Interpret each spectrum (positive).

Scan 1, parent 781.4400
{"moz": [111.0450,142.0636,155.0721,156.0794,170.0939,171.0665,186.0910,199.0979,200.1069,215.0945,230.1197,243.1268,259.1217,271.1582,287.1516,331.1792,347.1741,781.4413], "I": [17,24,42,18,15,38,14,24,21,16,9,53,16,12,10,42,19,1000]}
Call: Low-mass fragments fit 155.0721 C8H11O3+, 111.0450 C6H7O2+. Retention time: 8.0 min.

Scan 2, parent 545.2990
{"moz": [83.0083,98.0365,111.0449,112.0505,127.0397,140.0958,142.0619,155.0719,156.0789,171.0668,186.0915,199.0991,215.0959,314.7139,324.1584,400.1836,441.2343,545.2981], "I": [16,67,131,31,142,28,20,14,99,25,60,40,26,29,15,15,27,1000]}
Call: Low-mass fragments fit 155.0719 C8H11O3+, 142.0619 C5H8N3O2+, 127.0397 C6H7O3+, 111.0449 C6H7O2+. Retention time: 6.0 min.

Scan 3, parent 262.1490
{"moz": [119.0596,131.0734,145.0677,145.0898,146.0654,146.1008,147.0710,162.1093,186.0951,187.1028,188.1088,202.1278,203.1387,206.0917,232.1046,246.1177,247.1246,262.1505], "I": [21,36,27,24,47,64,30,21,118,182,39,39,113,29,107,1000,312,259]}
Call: Candidate ion formulas, none certain: C12H24NO3S+, score 0.54. The first would be C12H23NO3S as [M+H]+. Assuming C12H24NO3S+: main product ions: 246.1177 C11H20NO3S+, 186.0951 C9H16NOS+, 146.1008 C7H16NS+, 146.0654 C6H12NOS+. Retention time: 6.1 min.

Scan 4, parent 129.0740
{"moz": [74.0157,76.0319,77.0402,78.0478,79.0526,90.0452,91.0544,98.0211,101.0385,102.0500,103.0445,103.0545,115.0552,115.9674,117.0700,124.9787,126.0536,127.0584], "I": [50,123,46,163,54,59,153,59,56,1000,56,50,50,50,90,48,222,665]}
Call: Candidate ion formulas, none certain: C7H13S+, score 0.14. Retention time: 7.6 min.

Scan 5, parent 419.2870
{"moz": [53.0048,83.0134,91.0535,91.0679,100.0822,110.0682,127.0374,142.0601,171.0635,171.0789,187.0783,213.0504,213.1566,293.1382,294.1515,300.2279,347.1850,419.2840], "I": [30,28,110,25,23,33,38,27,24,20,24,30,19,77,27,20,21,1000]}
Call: Low-mass fragments fit 83.0134 C4H3O2+. Retention time: 7.0 min.

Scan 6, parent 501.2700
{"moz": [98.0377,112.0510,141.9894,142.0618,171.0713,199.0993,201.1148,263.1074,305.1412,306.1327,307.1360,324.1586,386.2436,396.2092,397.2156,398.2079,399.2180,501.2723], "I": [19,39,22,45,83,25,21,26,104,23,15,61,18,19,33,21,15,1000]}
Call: Low-mass fragments fit 142.0618 C5H8N3O2+, 112.0510 C4H6N3O+. Retention time: 6.2 min.

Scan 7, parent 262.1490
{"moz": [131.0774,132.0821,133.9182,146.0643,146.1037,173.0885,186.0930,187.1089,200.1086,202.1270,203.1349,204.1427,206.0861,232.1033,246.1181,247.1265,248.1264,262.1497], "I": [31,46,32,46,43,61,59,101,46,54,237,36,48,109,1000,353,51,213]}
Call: Candidate ion formulas, none certain: C12H24NO3S+, score 0.55. The first would be C12H23NO3S as [M+H]+. Assuming C12H24NO3S+: fragments: 246.1181 C11H20NO3S+, 206.0861 C8H16NO3S+, 202.1270 C10H20NOS+, 146.0643 C6H12NOS+, 132.0821 C9H10N+. Retention time: 6.1 min.

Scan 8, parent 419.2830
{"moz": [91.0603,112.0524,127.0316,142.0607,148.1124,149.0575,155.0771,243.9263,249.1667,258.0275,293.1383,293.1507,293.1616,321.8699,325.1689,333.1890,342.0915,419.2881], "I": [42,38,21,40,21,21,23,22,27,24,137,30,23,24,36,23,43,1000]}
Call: Low-mass fragments fit 148.1124 C10H14N+. Retention time: 7.1 min.

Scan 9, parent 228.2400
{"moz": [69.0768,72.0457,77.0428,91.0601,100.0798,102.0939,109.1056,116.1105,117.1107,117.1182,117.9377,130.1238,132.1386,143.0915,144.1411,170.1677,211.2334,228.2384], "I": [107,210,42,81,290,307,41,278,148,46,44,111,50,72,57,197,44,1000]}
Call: Not annotated. Retention time: 6.9 min.

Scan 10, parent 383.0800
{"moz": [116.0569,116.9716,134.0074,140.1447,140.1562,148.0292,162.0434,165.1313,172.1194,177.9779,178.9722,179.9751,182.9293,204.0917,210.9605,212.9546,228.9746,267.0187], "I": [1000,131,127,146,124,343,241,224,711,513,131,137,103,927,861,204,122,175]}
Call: Low-mass fragments fit 140.1447 C9H18N+. Retention time: 7.9 min.

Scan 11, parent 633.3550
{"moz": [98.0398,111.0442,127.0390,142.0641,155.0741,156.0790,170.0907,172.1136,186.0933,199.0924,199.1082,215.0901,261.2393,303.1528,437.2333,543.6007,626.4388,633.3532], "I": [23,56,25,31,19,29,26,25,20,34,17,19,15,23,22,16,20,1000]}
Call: Low-mass fragments fit 172.1136 C12H14N+. Retention time: 6.2 min.

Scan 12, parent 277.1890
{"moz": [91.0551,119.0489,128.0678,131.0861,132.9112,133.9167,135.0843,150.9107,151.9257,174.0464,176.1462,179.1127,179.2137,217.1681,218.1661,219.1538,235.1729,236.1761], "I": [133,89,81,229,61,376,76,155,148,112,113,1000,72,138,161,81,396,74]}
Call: Losses from the precursor: C2H4O2 to 217.1681. Retention time: 6.1 min.

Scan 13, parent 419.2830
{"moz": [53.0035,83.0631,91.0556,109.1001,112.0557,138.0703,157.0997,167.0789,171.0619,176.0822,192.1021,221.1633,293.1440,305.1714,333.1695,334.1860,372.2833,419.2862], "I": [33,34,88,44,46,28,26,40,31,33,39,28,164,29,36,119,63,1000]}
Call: Low-mass fragments fit 91.0556 C7H7+. Often a marker: 91.0556 (benzyl or tropylium); isomers are possible. Retention time: 7.0 min.

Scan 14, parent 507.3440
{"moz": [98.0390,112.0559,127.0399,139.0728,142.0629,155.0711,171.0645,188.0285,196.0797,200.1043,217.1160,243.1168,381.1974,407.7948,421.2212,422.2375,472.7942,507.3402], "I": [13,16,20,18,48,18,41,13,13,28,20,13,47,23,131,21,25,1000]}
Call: Low-mass fragments fit 127.0399 C6H7O3+. Retention time: 6.8 min.

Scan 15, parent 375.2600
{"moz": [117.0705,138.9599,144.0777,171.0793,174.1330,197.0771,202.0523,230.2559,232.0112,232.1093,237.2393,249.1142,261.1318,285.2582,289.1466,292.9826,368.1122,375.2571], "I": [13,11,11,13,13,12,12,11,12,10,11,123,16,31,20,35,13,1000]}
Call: Low-mass fragments fit 144.0777 C5H10N3O2+, 117.0705 C9H9+. Retention time: 7.0 min.

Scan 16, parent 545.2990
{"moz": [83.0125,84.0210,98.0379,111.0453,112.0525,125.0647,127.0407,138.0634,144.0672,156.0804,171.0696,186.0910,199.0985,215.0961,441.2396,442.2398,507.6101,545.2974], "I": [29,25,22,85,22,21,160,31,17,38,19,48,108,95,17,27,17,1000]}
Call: Low-mass fragments fit 144.0672 C6H10NO3+, 111.0453 C6H7O2+. Retention time: 6.0 min.

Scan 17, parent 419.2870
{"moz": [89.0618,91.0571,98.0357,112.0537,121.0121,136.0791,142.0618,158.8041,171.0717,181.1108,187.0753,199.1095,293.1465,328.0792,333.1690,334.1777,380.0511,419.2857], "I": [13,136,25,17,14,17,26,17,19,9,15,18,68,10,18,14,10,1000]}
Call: Low-mass fragments fit 142.0618 C5H8N3O2+, 98.0357 C3H4N3O+. Retention time: 7.0 min.

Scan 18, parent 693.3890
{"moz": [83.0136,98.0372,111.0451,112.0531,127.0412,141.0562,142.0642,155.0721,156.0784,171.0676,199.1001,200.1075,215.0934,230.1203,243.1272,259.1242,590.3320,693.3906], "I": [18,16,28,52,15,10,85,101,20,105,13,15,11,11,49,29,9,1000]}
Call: Low-mass fragments fit 155.0721 C8H11O3+, 141.0562 C7H9O3+, 111.0451 C6H7O2+, 83.0136 C4H3O2+. Retention time: 8.3 min.

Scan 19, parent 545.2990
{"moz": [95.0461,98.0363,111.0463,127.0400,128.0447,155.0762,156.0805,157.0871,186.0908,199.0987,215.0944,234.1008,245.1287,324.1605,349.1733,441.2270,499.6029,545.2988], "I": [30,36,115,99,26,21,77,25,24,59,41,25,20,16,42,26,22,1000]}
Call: Low-mass fragments fit 157.0871 C8H13O3+, 127.0400 C6H7O3+. Retention time: 6.1 min.

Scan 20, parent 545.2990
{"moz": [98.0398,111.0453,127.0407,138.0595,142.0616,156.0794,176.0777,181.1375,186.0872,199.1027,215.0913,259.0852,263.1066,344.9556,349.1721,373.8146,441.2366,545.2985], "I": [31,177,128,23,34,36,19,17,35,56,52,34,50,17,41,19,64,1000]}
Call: Low-mass fragments fit 142.0616 C5H8N3O2+, 111.0453 C6H7O2+. Retention time: 6.0 min.

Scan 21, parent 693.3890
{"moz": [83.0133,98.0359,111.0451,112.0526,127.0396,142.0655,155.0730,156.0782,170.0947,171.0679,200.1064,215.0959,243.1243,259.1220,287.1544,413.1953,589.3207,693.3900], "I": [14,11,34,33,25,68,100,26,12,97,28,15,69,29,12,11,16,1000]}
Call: Low-mass fragments fit 142.0655 C10H8N+, 111.0451 C6H7O2+, 83.0133 C4H3O2+. Retention time: 8.2 min.

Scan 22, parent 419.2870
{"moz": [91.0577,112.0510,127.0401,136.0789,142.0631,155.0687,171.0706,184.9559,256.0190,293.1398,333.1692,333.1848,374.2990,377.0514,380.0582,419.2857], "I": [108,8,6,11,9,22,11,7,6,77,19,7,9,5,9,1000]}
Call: Low-mass fragments fit 127.0401 C6H7O3+, 112.0510 C4H6N3O+. Retention time: 7.0 min.

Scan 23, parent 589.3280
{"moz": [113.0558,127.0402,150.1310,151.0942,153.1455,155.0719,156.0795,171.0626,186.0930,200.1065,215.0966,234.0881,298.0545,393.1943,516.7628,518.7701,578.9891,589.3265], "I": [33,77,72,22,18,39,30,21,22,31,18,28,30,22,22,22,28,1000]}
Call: Low-mass fragments fit 155.0719 C8H11O3+, 127.0402 C6H7O3+. Retention time: 6.2 min.

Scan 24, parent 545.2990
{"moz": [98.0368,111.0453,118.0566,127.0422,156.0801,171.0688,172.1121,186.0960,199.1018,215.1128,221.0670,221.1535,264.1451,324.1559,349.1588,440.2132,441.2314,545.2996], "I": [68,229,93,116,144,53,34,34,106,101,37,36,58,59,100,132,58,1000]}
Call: Low-mass fragments fit 111.0453 C6H7O2+. Retention time: 6.1 min.

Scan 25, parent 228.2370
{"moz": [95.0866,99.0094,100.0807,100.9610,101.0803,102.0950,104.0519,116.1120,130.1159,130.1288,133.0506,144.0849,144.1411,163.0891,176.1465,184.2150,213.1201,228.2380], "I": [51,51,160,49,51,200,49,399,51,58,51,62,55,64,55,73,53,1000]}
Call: Not annotated. Retention time: 6.9 min.

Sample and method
Source: Bacillus velezensis and Burkholderia glumae
Instrument: Xevo G2 Q-Tof
Preparation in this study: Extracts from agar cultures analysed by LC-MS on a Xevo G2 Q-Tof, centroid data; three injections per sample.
Setting: interaction zone
Treatment: co-culture with B. glumae
Dataset: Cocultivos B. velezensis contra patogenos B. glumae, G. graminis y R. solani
